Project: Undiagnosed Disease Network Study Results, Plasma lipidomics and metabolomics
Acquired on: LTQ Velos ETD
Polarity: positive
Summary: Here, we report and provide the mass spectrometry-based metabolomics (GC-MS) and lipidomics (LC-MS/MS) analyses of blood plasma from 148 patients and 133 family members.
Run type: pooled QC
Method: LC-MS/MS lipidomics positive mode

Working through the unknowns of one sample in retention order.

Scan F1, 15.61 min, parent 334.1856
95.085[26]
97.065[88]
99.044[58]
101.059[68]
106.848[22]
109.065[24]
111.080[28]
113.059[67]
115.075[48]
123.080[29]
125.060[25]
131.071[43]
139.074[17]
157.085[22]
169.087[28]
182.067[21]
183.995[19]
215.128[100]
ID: Best ion formula, uncertain: C15H28NO7+. The call may need more than this one scan. Confidence 0.81.
Annotated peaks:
- 95.085 = C7H11+
- 97.065 = C6H9O+
- 99.044 = C5H7O2+
- 101.059 = C5H9O2+
- 109.065 = C7H9O+
- 111.080 = C7H11O+
- 113.059 = C6H9O2+
- 115.075 = C6H11O2+
- 123.080 = C8H11O+
- 125.060 = C7H9O2+
- 131.071 = C6H11O3+
- 157.085 = C8H13O3+
- 182.067 = C5H12NO6+
- 215.128 = C11H19O4+

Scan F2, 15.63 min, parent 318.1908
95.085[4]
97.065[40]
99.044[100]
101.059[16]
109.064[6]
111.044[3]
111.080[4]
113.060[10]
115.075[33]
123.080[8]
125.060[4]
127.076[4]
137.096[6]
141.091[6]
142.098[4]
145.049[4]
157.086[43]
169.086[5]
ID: C15H28NO6+; most likely C15H24O6 as [M+NH4]+. No structure assigned. Confidence 0.87.
Candidates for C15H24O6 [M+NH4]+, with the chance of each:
- CC=COC1C(C2COC(C)(C)O2)OC2OC(C)(C)OC21: 0.11
- none of these: 0.89
Annotated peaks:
- 95.085 = C7H11+
- 97.065 = C6H9O+
- 99.044 = C5H7O2+
- 101.059 = C5H9O2+
- 109.064 = C7H9O+
- 113.060 = C6H9O2+
- 115.075 = C6H11O2+
- 123.080 = C8H11O+
- 125.060 = C7H9O2+
- 127.076 = C7H11O2+
- 137.096 = C9H13O+
- 141.091 = C8H13O2+
- 157.086 = C8H13O3+
- 169.086 = C9H13O3+

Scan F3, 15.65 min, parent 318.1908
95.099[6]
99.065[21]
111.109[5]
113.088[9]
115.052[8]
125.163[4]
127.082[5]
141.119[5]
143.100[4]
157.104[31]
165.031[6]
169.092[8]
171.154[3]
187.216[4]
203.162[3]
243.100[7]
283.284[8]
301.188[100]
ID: Composition C15H28NO6+; not identified further. This scan alone may not settle the call. Confidence 0.96.

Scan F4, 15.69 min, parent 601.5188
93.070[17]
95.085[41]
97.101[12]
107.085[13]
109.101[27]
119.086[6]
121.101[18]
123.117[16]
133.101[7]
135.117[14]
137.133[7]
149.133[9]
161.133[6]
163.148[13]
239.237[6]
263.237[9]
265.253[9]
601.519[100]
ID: C39H69O4+; most likely C39H70O5 as [M+H-H2O]+. No structure assigned. Confidence 0.82.
Annotated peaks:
- 93.070 = C7H9+
- 95.085 = C7H11+
- 97.101 = C7H13+
- 107.085 = C8H11+
- 109.101 = C8H13+
- 119.086 = C9H11+
- 121.101 = C9H13+
- 123.117 = C9H15+
- 133.101 = C10H13+
- 135.117 = C10H15+
- 137.133 = C10H17+
- 149.133 = C11H17+
- 161.133 = C12H17+
- 163.148 = C12H19+
- 239.237 = C16H31O+
- 263.237 = C18H31O+
- 265.253 = C18H33O+
- 601.519 = C39H69O4+ precursor

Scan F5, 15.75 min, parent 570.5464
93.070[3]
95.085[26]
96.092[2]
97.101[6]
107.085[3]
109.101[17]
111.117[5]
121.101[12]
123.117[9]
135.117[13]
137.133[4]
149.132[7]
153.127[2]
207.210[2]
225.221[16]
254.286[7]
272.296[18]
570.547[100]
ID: Low-mass fragments fit 153.127 C10H17O+, 149.132 C11H17+, 137.133 C10H17+, 135.117 C10H15+, 123.117 C9H15+, 121.101 C9H13+, 111.117 C8H15+, 109.101 C8H13+, 107.085 C8H11+, 97.101 C7H13+, 95.085 C7H11+, 93.070 C7H9+. Formula: undetermined. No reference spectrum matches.

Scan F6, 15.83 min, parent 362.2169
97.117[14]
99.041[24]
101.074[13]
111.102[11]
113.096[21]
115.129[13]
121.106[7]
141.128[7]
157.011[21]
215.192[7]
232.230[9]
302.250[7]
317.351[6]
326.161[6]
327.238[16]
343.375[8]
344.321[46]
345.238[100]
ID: Composition C17H32NO7+; not identified further. This scan alone may not settle the call.

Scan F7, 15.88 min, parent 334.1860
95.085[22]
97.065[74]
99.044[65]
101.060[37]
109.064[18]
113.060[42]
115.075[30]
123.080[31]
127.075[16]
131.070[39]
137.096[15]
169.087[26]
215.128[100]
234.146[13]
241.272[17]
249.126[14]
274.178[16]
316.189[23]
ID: Best ion formula, uncertain: C15H28NO7+. The call may need more than this one scan. Confidence 0.76.
Annotated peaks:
- 95.085 = C7H11+
- 97.065 = C6H9O+
- 99.044 = C5H7O2+
- 101.060 = C5H9O2+
- 109.064 = C7H9O+
- 113.060 = C6H9O2+
- 115.075 = C6H11O2+
- 123.080 = C8H11O+
- 127.075 = C7H11O2+
- 131.070 = C6H11O3+
- 137.096 = C9H13O+
- 169.087 = C9H13O3+
- 215.128 = C11H19O4+

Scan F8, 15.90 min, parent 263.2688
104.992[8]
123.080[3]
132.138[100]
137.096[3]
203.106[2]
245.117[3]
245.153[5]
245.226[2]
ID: Best ion formula, uncertain: C14H35N2O2+. Confidence 0.74.
Annotated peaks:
- 132.138 = C7H18NO+

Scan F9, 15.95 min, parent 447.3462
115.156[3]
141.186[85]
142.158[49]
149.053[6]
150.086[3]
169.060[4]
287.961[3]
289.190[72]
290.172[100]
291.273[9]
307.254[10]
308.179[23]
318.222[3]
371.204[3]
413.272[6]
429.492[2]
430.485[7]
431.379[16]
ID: Best ion formula, uncertain: C28H47O4+. This scan alone may not settle the call. Much of the strong signal is not assigned to this ion.

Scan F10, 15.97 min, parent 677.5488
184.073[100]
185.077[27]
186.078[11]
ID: Best ion formula, uncertain: C37H76N2O6P+. What was isolated is the M+2 isotope of that ion. Confidence 0.62.

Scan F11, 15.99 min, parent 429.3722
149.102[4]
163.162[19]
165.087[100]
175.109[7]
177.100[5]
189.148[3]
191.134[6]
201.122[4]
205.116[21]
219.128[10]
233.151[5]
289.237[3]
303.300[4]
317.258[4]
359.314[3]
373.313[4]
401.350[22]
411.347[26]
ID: Composition C29H49O2+; not identified further. This scan alone may not settle the call. Much of the strong signal is not assigned to this ion.

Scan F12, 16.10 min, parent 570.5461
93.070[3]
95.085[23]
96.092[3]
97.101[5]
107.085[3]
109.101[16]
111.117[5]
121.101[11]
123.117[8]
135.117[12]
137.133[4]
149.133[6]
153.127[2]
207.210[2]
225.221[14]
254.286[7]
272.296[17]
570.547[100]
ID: Low-mass fragments fit 153.127 C10H17O+, 149.133 C11H17+, 137.133 C10H17+, 135.117 C10H15+, 123.117 C9H15+, 121.101 C9H13+, 111.117 C8H15+, 109.101 C8H13+, 107.085 C8H11+, 97.101 C7H13+, 95.085 C7H11+, 93.070 C7H9+. Formula: undetermined. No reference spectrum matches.

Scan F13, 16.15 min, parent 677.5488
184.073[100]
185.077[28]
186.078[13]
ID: Best ion formula, uncertain: C37H76N2O6P+. What was isolated is the M+2 isotope of that ion. Confidence 0.64.

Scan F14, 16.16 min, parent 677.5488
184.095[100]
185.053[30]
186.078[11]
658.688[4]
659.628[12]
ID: Best ion formula, uncertain: C37H76N2O6P+. What was isolated is the M+2 isotope of that ion.

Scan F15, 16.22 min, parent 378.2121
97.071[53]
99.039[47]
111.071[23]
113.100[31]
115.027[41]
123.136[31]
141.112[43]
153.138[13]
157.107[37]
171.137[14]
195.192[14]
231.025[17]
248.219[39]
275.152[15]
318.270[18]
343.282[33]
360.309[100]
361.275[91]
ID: Best ion formula, uncertain: C17H32NO8+. This scan alone may not settle the call. Much of the strong signal is not assigned to this ion.
